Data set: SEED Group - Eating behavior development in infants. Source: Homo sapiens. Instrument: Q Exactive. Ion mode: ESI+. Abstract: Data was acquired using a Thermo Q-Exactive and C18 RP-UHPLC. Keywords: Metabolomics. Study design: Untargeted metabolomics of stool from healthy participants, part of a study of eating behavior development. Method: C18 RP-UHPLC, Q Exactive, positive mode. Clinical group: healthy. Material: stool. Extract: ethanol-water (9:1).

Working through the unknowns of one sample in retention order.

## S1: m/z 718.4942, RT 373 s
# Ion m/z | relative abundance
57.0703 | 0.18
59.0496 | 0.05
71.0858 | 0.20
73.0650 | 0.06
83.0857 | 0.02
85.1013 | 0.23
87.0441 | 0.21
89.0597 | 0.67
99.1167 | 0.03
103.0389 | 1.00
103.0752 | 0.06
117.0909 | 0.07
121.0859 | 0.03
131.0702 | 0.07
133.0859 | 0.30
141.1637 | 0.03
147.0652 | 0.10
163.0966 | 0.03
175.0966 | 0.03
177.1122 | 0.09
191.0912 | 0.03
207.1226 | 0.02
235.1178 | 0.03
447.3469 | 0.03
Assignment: [M+NH4]+ of C34H68O14; probably CCCCCCCCCCOCCOCCOCCOCCOCCOCCOCCOCCOCCOCCOCCOCC(=O)O or a near isomer. Class: Carboxylic acids and derivatives.
Structure candidates for C34H68O14 [M+NH4]+, most likely first: 0.71 CCCCCCCCCCOCCOCCOCCOCCOCCOCCOCCOCCOCCOCCOCCOCC(=O)O | 0.29 none of these

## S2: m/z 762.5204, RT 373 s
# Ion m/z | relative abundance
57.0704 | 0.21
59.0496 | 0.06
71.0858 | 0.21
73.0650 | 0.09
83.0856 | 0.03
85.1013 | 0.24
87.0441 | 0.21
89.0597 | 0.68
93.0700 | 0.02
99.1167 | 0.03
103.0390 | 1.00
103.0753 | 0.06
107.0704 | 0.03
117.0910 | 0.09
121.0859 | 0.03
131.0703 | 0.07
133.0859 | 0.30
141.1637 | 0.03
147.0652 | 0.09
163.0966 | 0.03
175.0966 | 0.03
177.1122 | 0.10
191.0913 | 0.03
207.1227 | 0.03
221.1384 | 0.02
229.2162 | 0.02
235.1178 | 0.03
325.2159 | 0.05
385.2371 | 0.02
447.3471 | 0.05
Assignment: Tentatively CCCCCCCCCCOCCOCCOCCOCCOCCOCCOCCOCCOCCOCCOCCOCCOCC(=O)O or a related isomer (C36H72O15, [M+NH4]+). Class: Carboxylic acids and derivatives.
Structure candidates for C36H72O15 [M+NH4]+, most likely first: 0.63 CCCCCCCCCCOCCOCCOCCOCCOCCOCCOCCOCCOCCOCCOCCOCCOCC(=O)O | 0.37 none of these

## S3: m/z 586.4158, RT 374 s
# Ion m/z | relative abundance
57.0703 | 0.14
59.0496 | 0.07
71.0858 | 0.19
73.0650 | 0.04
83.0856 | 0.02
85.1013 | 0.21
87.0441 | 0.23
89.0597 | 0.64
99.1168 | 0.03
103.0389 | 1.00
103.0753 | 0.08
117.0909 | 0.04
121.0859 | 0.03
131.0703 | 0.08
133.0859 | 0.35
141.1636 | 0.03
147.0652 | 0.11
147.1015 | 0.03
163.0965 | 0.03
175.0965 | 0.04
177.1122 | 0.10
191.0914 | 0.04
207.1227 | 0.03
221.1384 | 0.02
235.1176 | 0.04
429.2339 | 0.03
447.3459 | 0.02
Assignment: Tentatively CCCCCCCCCCOCCOCCOCCOCCOCCOCCOCCOCCOCC(=O)O or a related isomer (C28H56O11, [M+NH4]+). Class: Carboxylic acids and derivatives.
Structure candidates for C28H56O11 [M+NH4]+, most likely first: 0.70 CCCCCCCCCCOCCOCCOCCOCCOCCOCCOCCOCCOCC(=O)O | 0.30 none of these

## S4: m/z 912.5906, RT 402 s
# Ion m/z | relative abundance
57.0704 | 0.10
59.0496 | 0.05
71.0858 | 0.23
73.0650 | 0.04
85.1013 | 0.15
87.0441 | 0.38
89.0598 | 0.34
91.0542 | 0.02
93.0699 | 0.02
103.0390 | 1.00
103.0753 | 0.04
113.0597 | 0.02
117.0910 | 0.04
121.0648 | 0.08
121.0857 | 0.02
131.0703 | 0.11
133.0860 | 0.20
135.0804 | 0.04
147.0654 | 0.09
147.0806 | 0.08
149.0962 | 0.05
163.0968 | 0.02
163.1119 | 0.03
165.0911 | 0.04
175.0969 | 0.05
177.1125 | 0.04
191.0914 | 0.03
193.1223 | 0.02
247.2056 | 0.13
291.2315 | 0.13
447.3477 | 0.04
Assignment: Small ions: 131.0703 C6H11O3+, 121.0648 C8H9O+, 103.0390 C4H7O3+, 89.0598 C4H9O2+, 87.0441 C4H7O2+, 85.1013 C6H13+, 71.0858 C5H11+, 57.0704 C4H9+. Often a marker: 89.0598 (polyethylene glycol unit); isomers are possible. Formula: undetermined. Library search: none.

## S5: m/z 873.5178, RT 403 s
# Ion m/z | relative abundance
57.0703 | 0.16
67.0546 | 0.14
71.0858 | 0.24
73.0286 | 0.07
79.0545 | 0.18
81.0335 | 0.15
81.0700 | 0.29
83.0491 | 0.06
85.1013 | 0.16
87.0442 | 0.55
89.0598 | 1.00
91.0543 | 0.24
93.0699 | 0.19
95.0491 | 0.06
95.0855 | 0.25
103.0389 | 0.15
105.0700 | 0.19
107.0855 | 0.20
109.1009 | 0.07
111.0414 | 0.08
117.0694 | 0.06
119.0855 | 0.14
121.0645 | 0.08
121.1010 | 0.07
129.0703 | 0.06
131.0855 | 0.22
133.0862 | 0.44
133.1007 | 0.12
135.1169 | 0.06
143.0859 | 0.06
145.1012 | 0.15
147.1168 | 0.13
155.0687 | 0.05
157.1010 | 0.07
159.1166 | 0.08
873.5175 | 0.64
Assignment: Tentatively CCCCCCCCCc1ccc(OCCOCCOCCOCCOCCOCCOCCOCCOCCOCCOCCOCCOCCOCC(=O)O)cc1 or a related isomer (C43H78O16, [M+Na]+). This ion alone may not settle the call.

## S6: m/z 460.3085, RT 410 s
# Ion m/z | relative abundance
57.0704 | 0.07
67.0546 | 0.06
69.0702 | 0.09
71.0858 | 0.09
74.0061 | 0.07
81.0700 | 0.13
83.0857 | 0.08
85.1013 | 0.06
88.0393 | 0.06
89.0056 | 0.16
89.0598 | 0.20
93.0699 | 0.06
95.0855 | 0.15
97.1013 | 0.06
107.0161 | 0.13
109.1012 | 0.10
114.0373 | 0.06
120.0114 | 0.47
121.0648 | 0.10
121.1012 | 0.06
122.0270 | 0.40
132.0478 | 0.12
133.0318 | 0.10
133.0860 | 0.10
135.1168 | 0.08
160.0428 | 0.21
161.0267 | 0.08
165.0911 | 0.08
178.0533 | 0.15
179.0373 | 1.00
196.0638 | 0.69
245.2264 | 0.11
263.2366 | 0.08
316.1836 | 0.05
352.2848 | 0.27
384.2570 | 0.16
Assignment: Likely formula C24H45NO5S ([M+H]+, ion C24H46NO5S+).
Structure candidates for C24H45NO5S [M+H]+, most likely first: 0.20 CCCCCCCCC=CCCCCCCCC(=O)NC(CSCC(O)CO)C(=O)O (in silico) | 0.80 none of these

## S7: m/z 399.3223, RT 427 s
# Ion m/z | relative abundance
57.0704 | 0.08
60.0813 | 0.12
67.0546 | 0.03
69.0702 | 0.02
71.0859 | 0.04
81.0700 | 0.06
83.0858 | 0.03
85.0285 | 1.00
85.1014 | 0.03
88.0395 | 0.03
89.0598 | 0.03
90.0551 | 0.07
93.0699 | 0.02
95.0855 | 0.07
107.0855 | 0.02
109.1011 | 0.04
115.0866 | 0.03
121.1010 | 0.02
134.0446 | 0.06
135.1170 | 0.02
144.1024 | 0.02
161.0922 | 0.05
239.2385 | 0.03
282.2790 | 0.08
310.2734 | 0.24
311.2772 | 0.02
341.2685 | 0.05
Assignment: Ion formula probably C22H43N2O4+.

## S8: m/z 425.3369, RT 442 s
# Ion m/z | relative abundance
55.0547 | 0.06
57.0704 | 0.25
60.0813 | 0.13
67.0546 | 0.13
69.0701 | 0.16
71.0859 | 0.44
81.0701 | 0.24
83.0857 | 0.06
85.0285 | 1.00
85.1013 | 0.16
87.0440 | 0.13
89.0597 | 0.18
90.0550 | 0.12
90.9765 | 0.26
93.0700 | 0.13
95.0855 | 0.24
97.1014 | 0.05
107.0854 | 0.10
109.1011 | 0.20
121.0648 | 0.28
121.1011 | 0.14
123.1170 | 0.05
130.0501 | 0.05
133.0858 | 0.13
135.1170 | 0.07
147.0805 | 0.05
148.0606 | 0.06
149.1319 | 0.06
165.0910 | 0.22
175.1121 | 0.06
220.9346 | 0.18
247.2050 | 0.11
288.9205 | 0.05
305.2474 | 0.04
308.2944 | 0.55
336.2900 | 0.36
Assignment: Small ions: 121.0648 C8H9O+, 109.1011 C8H13+, 95.0855 C7H11+, 89.0597 C4H9O2+, 85.0285 C4H5O2+, 81.0701 C6H9+, 71.0859 C5H11+, 57.0704 C4H9+. Often a marker: 89.0597 (polyethylene glycol unit), 85.0285 (the acylcarnitine marker); isomers are possible. Formula: undetermined. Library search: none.

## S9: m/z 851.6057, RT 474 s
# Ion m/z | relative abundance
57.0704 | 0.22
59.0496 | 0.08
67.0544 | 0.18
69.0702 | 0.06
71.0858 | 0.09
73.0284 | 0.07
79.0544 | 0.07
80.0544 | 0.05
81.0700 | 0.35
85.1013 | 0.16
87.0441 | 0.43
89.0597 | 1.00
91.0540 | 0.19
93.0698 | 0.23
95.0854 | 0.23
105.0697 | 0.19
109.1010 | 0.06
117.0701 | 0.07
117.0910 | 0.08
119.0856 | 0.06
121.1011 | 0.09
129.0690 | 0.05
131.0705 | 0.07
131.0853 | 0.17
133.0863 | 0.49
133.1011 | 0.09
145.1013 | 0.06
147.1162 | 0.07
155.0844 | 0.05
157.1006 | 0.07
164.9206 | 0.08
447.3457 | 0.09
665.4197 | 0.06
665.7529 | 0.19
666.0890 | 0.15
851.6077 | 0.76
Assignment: Small ions: 105.0697 C8H9+, 95.0854 C7H11+, 93.0698 C7H9+, 91.0540 C7H7+, 89.0597 C4H9O2+, 87.0441 C4H7O2+, 81.0700 C6H9+, 57.0704 C4H9+. Often a marker: 91.0540 (benzyl or tropylium), 89.0597 (polyethylene glycol unit); isomers are possible. Formula: undetermined. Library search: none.

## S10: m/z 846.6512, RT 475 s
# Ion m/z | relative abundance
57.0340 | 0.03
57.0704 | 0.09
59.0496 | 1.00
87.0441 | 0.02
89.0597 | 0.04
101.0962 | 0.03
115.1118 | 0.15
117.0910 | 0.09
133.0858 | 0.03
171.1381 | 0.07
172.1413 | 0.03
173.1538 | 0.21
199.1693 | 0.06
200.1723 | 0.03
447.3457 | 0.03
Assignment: Small ions: 173.1538 C10H21O2+, 171.1381 C10H19O2+, 115.1118 C7H15O+, 59.0496 C3H7O+, 57.0704 C4H9+. Formula: undetermined. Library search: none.

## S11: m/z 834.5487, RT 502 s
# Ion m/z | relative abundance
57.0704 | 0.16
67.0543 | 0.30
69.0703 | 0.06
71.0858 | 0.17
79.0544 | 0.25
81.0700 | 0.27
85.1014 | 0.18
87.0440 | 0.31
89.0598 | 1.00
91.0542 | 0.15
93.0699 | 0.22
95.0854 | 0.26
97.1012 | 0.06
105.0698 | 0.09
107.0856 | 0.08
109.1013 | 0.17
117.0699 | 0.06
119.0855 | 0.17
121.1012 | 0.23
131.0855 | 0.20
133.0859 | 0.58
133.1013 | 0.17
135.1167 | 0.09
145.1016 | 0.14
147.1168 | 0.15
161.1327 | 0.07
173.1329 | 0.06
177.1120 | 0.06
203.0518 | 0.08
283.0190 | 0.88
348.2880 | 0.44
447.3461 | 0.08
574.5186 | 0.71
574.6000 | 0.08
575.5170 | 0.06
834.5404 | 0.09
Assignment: Small ions: 121.1012 C9H13+, 95.0854 C7H11+, 93.0699 C7H9+, 89.0598 C4H9O2+, 87.0440 C4H7O2+, 81.0700 C6H9+, 79.0544 C6H7+, 67.0543 C5H7+. Often a marker: 89.0598 (polyethylene glycol unit); isomers are possible. Formula: undetermined. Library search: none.

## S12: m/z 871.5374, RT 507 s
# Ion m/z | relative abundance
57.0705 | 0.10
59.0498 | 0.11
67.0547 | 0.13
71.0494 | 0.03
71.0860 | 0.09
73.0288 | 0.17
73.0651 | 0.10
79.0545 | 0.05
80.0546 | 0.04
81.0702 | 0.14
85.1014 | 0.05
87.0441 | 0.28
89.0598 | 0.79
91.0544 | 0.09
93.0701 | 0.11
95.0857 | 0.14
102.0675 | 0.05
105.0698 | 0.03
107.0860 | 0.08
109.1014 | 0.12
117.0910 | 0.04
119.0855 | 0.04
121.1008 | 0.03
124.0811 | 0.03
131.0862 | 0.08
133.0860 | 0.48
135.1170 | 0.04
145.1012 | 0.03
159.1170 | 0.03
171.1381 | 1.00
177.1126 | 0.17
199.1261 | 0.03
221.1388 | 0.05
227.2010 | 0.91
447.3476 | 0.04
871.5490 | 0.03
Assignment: Small ions: 171.1381 C10H19O2+, 109.1014 C8H13+, 95.0857 C7H11+, 89.0598 C4H9O2+, 87.0441 C4H7O2+, 81.0702 C6H9+, 73.0288 C3H5O2+, 67.0547 C5H7+. Often a marker: 89.0598 (polyethylene glycol unit); isomers are possible. Formula: undetermined. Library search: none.

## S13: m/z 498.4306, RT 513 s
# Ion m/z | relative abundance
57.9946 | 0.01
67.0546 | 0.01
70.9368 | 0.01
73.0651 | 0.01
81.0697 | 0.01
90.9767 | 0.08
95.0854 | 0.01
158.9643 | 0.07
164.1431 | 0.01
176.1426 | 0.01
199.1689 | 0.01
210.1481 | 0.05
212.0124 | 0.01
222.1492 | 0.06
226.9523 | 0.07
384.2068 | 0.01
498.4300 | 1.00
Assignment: Small ions: 164.1431 C11H18N+, 95.0854 C7H11+, 81.0697 C6H9+, 73.0651 C4H9O+, 67.0546 C5H7+. Formula: undetermined. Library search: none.

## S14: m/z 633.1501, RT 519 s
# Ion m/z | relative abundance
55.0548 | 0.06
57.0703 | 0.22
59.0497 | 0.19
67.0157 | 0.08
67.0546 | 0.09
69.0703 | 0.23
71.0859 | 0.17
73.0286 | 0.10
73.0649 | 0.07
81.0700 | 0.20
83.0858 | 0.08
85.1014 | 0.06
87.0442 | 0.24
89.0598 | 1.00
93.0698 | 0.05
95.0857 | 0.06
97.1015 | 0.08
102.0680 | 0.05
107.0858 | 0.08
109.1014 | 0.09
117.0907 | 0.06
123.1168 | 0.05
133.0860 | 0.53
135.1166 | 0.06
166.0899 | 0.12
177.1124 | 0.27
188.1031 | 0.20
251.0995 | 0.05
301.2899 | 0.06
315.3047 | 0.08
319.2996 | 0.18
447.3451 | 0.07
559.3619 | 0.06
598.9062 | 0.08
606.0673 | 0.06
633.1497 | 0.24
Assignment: Small ions: 89.0598 C4H9O2+, 87.0442 C4H7O2+, 81.0700 C6H9+, 73.0286 C3H5O2+, 71.0859 C5H11+, 69.0703 C5H9+, 59.0497 C3H7O+, 57.0703 C4H9+. Often a marker: 89.0598 (polyethylene glycol unit); isomers are possible. Formula: undetermined. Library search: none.

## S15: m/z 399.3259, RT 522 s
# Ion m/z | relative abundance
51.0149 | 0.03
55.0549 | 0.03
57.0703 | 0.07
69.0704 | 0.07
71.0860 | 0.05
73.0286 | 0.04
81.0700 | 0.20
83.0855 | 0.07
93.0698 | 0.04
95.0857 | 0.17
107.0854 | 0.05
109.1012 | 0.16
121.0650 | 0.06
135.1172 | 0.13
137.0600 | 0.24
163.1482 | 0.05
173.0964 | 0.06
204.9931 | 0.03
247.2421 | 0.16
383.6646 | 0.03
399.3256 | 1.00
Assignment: Main product ions: 137.0600 C8H9O2+, 95.0857 C7H11+, 81.0700 C6H9+. Ion formula probably C27H43O2+.
Structure candidates for C27H42O2 [M+H]+, most likely first: 0.16 CC(C)CCCC(C)C1CCC2C3CCC45OC4C(=O)C=CC5(C)C3CCC12C | 0.12 CC(C)CCCC(C)C1CCC2C3CC=C4C(=O)C(=O)CCC4(C)C3CCC12C | 0.07 CC(C)CCCC(C)C1CCC2C3CC=C4CC(=O)C(=O)CC4(C)C3CCC12C | 0.07 25-hydroxycholest-1,4-dien-3-one, CC(CCCC(C)(C)O)C1CCC2C3CCC4=CC(=O)C=CC4(C)C3CCC12C | 0.06 CC(C)CCCC(C)C1CCC2C3CC=C4C(=O)C(O)=CCC4(C)C3CCC12C | 0.52 none of these

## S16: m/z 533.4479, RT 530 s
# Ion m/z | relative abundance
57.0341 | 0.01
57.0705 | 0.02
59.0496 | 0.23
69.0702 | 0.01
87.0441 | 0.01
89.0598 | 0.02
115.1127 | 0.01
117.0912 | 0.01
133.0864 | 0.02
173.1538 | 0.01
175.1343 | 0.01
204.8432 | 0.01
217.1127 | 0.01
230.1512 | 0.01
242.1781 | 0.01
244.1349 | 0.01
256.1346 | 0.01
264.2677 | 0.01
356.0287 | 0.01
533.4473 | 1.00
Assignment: Small ions: 117.0912 C6H13O2+, 89.0598 C4H9O2+, 59.0496 C3H7O+, 57.0705 C4H9+. Formula: undetermined. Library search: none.

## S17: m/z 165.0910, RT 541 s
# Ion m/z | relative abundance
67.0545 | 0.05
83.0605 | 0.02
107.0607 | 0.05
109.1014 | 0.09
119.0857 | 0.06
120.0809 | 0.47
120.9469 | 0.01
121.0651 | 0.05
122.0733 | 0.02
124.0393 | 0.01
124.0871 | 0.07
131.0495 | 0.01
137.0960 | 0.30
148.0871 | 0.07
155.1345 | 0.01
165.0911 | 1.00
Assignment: Neutral losses: CO to 137.0960, CH2O2 to 119.0857. Small ions: 121.0651 C8H9O+, 120.0809 C8H10N+, 119.0857 C9H11+, 109.1014 C8H13+, 107.0607 C6H7N2+, 67.0545 C5H7+. Often a marker: 120.0809 (phenylalanine immonium); isomers are possible. Formula: undetermined. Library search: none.
